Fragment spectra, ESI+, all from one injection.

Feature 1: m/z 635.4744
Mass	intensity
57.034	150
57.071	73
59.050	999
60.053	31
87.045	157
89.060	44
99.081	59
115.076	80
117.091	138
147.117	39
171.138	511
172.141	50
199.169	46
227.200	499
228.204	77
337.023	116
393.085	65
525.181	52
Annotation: Small ions: 117.091 C6H13O2+, 115.076 C6H11O2+, 99.081 C6H11O+, 87.045 C4H7O2+, 59.050 C3H7O+, 57.071 C4H9+, 57.034 C3H5O+. Formula: undetermined. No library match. Observed at 2336 s.

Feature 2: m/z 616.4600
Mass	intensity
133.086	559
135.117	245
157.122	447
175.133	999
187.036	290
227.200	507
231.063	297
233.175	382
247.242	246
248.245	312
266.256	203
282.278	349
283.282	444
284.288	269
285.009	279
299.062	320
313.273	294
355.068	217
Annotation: Formula: undetermined. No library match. Observed at 2337 s.

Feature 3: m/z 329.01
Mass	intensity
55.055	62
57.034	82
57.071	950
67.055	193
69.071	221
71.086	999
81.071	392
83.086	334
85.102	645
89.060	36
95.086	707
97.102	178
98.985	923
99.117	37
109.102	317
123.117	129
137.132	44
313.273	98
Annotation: Small ions: 123.117 C9H15+, 109.102 C8H13+, 97.102 C7H13+, 95.086 C7H11+, 85.102 C6H13+, 83.086 C6H11+, 81.071 C6H9+, 71.086 C5H11+, 69.071 C5H9+, 67.055 C5H7+, 57.071 C4H9+, 57.034 C3H5O+, 55.055 C4H7+. Formula: undetermined. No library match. Observed at 2343 s.

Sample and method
Organism: Theonella swinhoei
Mass spectrometer: Q Exactive
Preparation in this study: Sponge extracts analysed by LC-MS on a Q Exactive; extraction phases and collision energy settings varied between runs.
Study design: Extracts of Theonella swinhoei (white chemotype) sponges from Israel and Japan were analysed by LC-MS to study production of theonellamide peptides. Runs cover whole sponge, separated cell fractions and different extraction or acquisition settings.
Data set: Theonella swinhoei (white chemotype)
